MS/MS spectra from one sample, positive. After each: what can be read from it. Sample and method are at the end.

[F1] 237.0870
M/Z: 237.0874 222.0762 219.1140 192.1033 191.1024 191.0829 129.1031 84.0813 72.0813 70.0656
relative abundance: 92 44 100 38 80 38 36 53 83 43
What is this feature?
Tentative composition C11H13N2O4+. A better scan would help confirm this. CE 30.

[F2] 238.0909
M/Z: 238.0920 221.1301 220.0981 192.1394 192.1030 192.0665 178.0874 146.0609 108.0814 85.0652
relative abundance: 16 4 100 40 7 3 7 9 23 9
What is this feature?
Tentative composition C11H13N2O4+. What was isolated is the M+1 isotope of that ion. CE 30.

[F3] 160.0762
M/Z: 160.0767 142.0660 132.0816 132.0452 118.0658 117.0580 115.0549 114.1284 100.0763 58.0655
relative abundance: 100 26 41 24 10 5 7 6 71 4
ann: [precursor] [C10H8N+ (H2O lost)] [C9H10N+ (CO lost)] [C8H6NO+ (C2H4 lost)] [C8H8N+ (C2H2O lost)] - [C9H7+ (CH3NO lost)] - - -
What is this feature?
Ion formula C10H10NO+; adduct and structure open. CE 50.

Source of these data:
MS platform: Thermo Orbitrap Exploris 480
Sample metadata: material: feces; clinical group: healthy control; extract: 50% methanol, C18 solid phase extraction; sample source: Fecal sample; chromatography: Reversed phase; CORTECS UPLC T3 (50 x 2.1mm, 1.6um); condition: Control
Study: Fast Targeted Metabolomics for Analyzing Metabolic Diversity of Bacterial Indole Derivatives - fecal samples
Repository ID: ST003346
